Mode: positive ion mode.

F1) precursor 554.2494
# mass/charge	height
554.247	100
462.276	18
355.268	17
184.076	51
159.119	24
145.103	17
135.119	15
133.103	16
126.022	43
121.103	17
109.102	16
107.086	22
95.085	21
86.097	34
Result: By mass alone: 107.086 C8H11+, 95.085 C7H11+, 86.097 C5H12N+. No formula scored well. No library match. Eluted at 218 s.

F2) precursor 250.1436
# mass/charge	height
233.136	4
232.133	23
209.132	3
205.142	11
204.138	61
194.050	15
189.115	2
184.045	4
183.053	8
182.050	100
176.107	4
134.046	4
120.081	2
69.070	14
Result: Ion formula C14H20NO3+; adduct and structure open. Eluted at 219 s.

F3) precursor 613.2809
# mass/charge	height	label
498.289	18	C23H48NO6S2+
481.281	12
480.278	35
463.271	33
462.267	100	C22H40NO9+
338.255	14
337.252	56
319.241	27
227.143	18	C16H19O+
213.164	9	C16H21+
209.133	21
208.064	16	C7H14NO4S+
180.102	14	C10H14NO2+
126.022	52	C2H8NO3S+
Result: Tentatively 3-Sulfocholyltaurine, CC(CCC(=O)NCCS(=O)(=O)O)C1CCC2C3C(O)CC4CC(OS(=O)(=O)O)CCC4(C)C3CC(O)C12C or a related isomer (C26H45NO10S2, [M+NH4]+). Likely class: Steroids and steroid derivatives. Eluted at 220 s.
Candidates for C26H45NO10S2 [M+NH4]+, with the chance of each: 3-Sulfocholyltaurine, CC(CCC(=O)NCCS(=O)(=O)O)C1CCC2C3C(O)CC4CC(OS(=O)(=O)O)CCC4(C)C3CC(O)C12C, p=0.28; CC(CCC(=O)NCCS(=O)(=O)O)C1CCC2C3C(OS(=O)(=O)O)CC4CC(O)CCC4(C)C3CC(O)C12C, p=0.14; CC(CCC(=O)NCCS(=O)(=O)O)C1CCC2C3C(O)CC4CC(O)CCC4(C)C3CC(OS(=O)(=O)O)C12C (in silico), p=0.03; other, p=0.55

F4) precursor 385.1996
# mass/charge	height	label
350.182	29
349.180	100	C23H25O3+
331.168	49	C23H23O2+
209.120	33
197.096	25	C14H13O+
191.107	84	C12H15O2+
173.096	26	C12H13O+
171.080	85	C12H11O+
165.091	36	C10H13O2+
163.112	26	C11H15O+
149.096	26	C10H13O+
145.101	32	C11H13+
126.022	30
81.070	19	C6H9+
Result: Ion formula probably C23H29O5+. Eluted at 220 s.

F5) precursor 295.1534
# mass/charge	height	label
277.216	30
277.146	41
259.133	83	C16H19O3+
251.179	56
241.122	32	C16H17O2+
231.138	100	C15H19O2+
209.132	47
165.091	31	C10H13O2+
107.087	27
99.080	23	C6H11O+
95.085	29	C7H11+
93.071	30	C7H9+
81.071	27	C6H9+
58.066	32
Result: Likely formula C16H22O5 ([M+H]+, ion C16H23O5+). Eluted at 220 s.

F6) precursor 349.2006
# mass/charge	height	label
332.194	29
331.191	100	C20H27O4+
313.184	16
303.197	24	C19H27O3+
287.205	16
285.185	27	C19H25O2+
257.190	29	C18H25O+
180.102	22
166.086	20
163.075	26	C10H11O2+
126.022	22
95.085	15	C7H11+
81.070	14	C6H9+
60.045	23
Result: Likely formula C20H28O5 ([M+H]+, ion C20H29O5+). Eluted at 221 s.

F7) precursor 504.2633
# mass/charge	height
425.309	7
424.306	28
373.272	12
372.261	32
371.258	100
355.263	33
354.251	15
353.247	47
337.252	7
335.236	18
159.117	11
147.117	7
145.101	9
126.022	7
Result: Ion formula C24H42NO8S+; adduct and structure open. This scan alone may not settle the call. Eluted at 222 s.

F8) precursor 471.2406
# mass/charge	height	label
356.267	30
355.263	100
337.252	39
173.133	23	C13H17+
159.117	39	C12H15+
147.117	27	C11H15+
145.101	26	C11H13+
133.101	28	C10H13+
119.086	23	C9H11+
109.101	23	C8H13+
107.086	27	C8H11+
105.070	26	C8H9+
95.086	31	C7H11+
81.070	26	C6H9+
Result: Ion formula probably C24H39O7S+. Likely class: Steroids and steroid derivatives. Eluted at 222 s.

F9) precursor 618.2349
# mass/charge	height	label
538.279	5	C26H45NNaO7S+
521.275	7
520.270	22	C26H43NNaO6S+
503.273	6
502.260	16
485.253	5
484.249	14
396.259	7
395.256	24
359.233	4
299.138	4
227.179	4
148.004	100
86.097	9	C5H12N+
Result: Tentatively 3-Sulfocholyltaurine, CC(CCC(=O)NCCS(=O)(=O)O)C1CCC2C3C(O)CC4CC(OS(=O)(=O)O)CCC4(C)C3CC(O)C12C or a related isomer (C26H45NO10S2, [M+Na]+). Likely class: Steroids and steroid derivatives. Eluted at 222 s.
Candidates for C26H45NO10S2 [M+Na]+, with the chance of each: 3-Sulfocholyltaurine, CC(CCC(=O)NCCS(=O)(=O)O)C1CCC2C3C(O)CC4CC(OS(=O)(=O)O)CCC4(C)C3CC(O)C12C, p=0.14; CC(CCC(=O)NCCS(=O)(=O)O)C1CCC2C3C(OS(=O)(=O)O)CC4CC(O)CCC4(C)C3CC(O)C12C, p=0.09; CC(CCC(=O)NCCS(=O)(=O)O)C1CCC2C3C(OS(=O)(=O)O)C(O)C4CC(O)CCC4(C)C3CCC12C, p=0.07; other, p=0.70

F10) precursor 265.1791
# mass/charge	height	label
265.179	100	C16H25O3+ (precursor)
224.125	36
215.120	9
206.162	15
205.159	78	C14H21O+
179.144	6	C12H19O+
149.096	8	C10H13O+
145.102	7	C11H13+
121.101	8	C9H13+
109.101	7	C8H13+
107.086	11	C8H11+
95.085	11	C7H11+
93.070	6	C7H9+
81.070	9	C6H9+
Result: Likely formula C16H24O3 ([M+H]+, ion C16H25O3+). Eluted at 223 s.

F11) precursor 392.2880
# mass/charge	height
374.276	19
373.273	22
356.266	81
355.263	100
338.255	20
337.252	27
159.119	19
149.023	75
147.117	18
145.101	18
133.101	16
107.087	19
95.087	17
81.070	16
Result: Ion formula C24H39O4+; adduct and structure open. Likely class: Steroids and steroid derivatives. The selected precursor is its M+1 isotope peak. Eluted at 223 s.

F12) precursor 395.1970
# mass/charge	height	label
395.197	46	C23H27N2O4+ (precursor)
273.131	13
272.127	79	C16H18NO3+
271.120	100	C16H17NO3+•
270.112	5	C16H16NO3+
226.123	8	C15H16NO+
212.107	6	C14H14NO+
198.092	4	C13H12NO+
124.076	15	C7H10NO+
120.081	7	C8H10N+
109.101	2
107.085	3
95.086	3
81.070	3
Result: Ion formula probably C23H27N2O4+. Eluted at 224 s.

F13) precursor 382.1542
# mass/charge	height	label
382.154	38	C16H24N5O4S+ (precursor)
347.186	3
301.180	4
283.170	3
273.184	3
252.107	3
251.115	17
250.112	100	C11H16N5S+
195.053	3
194.050	32	C7H8N5S+
184.045	2
183.053	5
182.050	65	C6H8N5S+
69.070	3
Result: Likely CSc1nc(NCC=C(C)C)c2ncn(C3OC(CO)C(O)C3O)c2n1 (C16H23N5O4S, [M+H]+). Likely class: Purine nucleosides. Eluted at 224 s.
Candidates for C16H23N5O4S [M+H]+, with the chance of each: CSc1nc(NCC=C(C)C)c2ncn(C3OC(CO)C(O)C3O)c2n1, p=0.74; other, p=0.26

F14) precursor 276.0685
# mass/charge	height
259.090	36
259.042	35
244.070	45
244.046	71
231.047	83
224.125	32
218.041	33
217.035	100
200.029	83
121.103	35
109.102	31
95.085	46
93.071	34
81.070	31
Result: Ion formula C14H14NO3S+; adduct and structure open. Eluted at 225 s.

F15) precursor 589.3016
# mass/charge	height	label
589.301	33	C33H41N4O6+ (precursor)
466.232	59	C26H32N3O5+
465.224	78	C26H31N3O5+•
464.218	100	C26H30N3O5+
421.236	18
406.212	28	C24H28N3O3+
392.197	16	C23H26N3O3+
349.210	12
348.207	45	C22H26N3O+
347.194	13
346.191	43	C22H24N3O+
343.165	15	C19H23N2O4+
333.183	22	C18H25N2O4+
299.138	49	C17H19N2O3+
Result: Likely formula C33H40N4O6 ([M+H]+, ion C33H41N4O6+). Likely class: Tetrapyrroles and derivatives. Eluted at 225 s.
Candidates for C33H40N4O6 [M+H]+, with the chance of each: CC=C1C(=CC2=NC(=Cc3[nH]c(CC4NC(=O)C(CC)=C4C)c(C)c3CCC(=O)O)C(CCC(=O)O)=C2C)NC(=O)C1C (in silico), p=0.13; other, p=0.87

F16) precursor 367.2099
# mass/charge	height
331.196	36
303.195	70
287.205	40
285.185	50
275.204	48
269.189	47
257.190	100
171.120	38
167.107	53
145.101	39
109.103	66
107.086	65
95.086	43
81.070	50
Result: Likely formula C20H30O6 ([M+H]+, ion C20H31O6+). Eluted at 226 s.

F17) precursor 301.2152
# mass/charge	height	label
301.215	43	C20H29O2+ (precursor)
283.210	18
255.211	28	C19H27+
180.102	100
173.133	15	C13H17+
161.132	24	C12H17+
147.117	17	C11H15+
135.117	15	C10H15+
133.101	11	C10H13+
124.076	21
109.102	15
95.086	13	C7H11+
83.086	14	C6H11+
81.070	22	C6H9+
Result: Ion formula C20H29O2+; adduct and structure open. Eluted at 226 s.

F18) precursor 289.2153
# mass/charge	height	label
289.215	49	C19H29O2+ (precursor)
271.205	36	C19H27O+
229.195	29	C17H25+
207.138	53	C13H19O2+
201.128	56	C14H17O+
189.128	100	C13H17O+
181.122	95	C11H17O2+
166.086	62
147.117	54	C11H15+
145.101	30	C11H13+
105.070	36	C8H9+
95.085	32	C7H11+
93.070	36	C7H9+
81.070	32	C6H9+
Result: Ion formula C19H29O2+; adduct and structure open. This scan alone may not settle the call. Eluted at 226 s.

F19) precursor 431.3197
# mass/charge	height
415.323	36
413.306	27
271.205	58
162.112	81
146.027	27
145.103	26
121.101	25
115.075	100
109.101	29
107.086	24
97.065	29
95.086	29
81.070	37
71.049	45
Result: By mass alone: 121.101 C9H13+, 109.101 C8H13+, 107.086 C8H11+, 95.086 C7H11+, 81.070 C6H9+. No formula scored well. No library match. Eluted at 227 s.

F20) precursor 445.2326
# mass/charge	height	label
401.214	13
400.220	36
399.229	14	C23H31N2O4+
340.190	19	C21H26NO3+
300.127	15
286.187	21
285.184	100	C19H25O2+
239.179	19	C18H23+
157.101	13	C12H13+
133.101	19	C10H13+
133.061	57	C4H9N2O3+
131.086	22	C10H11+
88.039	24	C3H6NO2+
87.055	24	C3H7N2O+
Result: Likely formula C24H32N2O6 ([M+H]+, ion C24H33N2O6+). Eluted at 227 s.

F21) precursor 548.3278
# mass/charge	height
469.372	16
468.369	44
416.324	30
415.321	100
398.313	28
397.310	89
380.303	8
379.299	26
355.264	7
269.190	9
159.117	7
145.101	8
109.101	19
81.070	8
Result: Ion formula probably C27H50NO8S+. Eluted at 228 s.

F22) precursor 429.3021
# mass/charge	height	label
429.302	100	C27H41O4+ (precursor)
412.292	19
411.289	48	C27H39O3+
393.279	20	C27H37O2+
271.205	12	C19H27O+
253.195	14	C19H25+
162.115	23
159.119	21
157.101	12	C12H13+
145.101	18	C11H13+
109.101	13	C8H13+
107.086	14	C8H11+
95.085	26	C7H11+
81.070	14	C6H9+
Result: Ion formula C27H41O4+; adduct and structure open. This scan alone may not settle the call. Eluted at 228 s.

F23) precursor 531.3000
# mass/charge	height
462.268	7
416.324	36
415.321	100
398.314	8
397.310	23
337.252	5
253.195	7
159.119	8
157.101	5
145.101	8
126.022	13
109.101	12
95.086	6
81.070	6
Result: Ion formula probably C27H47O8S+. This ion alone may not settle the call. Eluted at 228 s.

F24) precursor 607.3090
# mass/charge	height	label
482.226	4	C26H32N3O6+
464.217	5	C26H30N3O5+
359.160	13	C19H23N2O5+
305.148	21	C16H21N2O4+
304.173	6
303.169	39	C17H23N2O3+
301.154	13	C17H21N2O3+
299.140	4	C17H19N2O3+
287.138	17	C16H19N2O3+
181.105	9
180.102	100	C10H14NO2+
166.086	7	C9H12NO2+
124.076	9	C7H10NO+
86.097	12	C5H12N+
Result: Ion formula probably C33H43N4O7+. Likely class: Tetrapyrroles and derivatives. Eluted at 229 s.

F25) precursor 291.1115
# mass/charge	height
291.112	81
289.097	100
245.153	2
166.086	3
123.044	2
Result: Formula candidates: C18H15N2O2+ (score 0.33, explains 87%). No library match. Eluted at 230 s.

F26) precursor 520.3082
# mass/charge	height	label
502.303	22	C25H44NO9+
395.295	32
377.284	38
269.189	28	C19H25O+
253.195	36	C19H25+
211.148	21	C16H19+
161.132	25	C12H17+
159.117	30	C12H15+
148.004	23
147.117	21	C11H15+
126.022	100
109.101	25	C8H13+
95.085	30	C7H11+
81.070	25	C6H9+
Result: Ion formula probably C25H46NO10+. This spectrum alone may not be enough to confirm it. Eluted at 230 s.

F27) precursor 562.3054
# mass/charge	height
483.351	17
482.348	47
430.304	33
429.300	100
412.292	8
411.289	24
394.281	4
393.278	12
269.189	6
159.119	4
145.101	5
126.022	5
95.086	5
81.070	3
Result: Ion formula probably C27H48NO9S+. This scan alone may not settle the call. Eluted at 230 s.

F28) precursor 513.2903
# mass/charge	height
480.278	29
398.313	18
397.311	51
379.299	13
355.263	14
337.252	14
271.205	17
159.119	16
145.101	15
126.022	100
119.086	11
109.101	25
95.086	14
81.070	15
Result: By mass alone: 145.101 C11H13+, 119.086 C9H11+, 109.101 C8H13+, 95.086 C7H11+, 81.070 C6H9+. No formula scored well. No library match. Eluted at 231 s.

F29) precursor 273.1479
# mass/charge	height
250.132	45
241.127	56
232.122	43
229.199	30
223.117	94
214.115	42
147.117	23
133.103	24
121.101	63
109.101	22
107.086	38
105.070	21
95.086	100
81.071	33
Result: Ion formula probably C17H21O3+. This scan alone may not settle the call. Some main peaks are unassigned, so the spectrum may be mixed. Eluted at 231 s.

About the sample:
Source: Mus musculus
Acquired on: Q-Exactive
Preparation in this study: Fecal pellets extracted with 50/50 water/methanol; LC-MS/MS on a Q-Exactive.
Treatment: intermittent hypoxia (IHH)
Setting: In chamber
Genotype: LDLR knockout
Material: feces
Dose: 4 weeks
Latitude and longitude as deposited: 32.84 N, 117.26 W
Time: collection 3
Cage: 10
Medium: high-fat diet
Extract: 50/50 water/methanol
Title: Mouse Fecal Metabolites
Tags: Mouse, Fecal, Feces
MassIVE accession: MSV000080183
